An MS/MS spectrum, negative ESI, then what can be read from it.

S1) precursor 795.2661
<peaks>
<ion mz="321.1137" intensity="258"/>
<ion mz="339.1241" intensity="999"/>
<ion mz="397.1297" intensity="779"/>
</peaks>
Best ion formula, uncertain: C44H43O14-.
Peak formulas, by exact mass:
m/z 321.1137 C20H17O4-
m/z 339.1241 C20H19O5-
m/z 397.1297 C22H21O7-
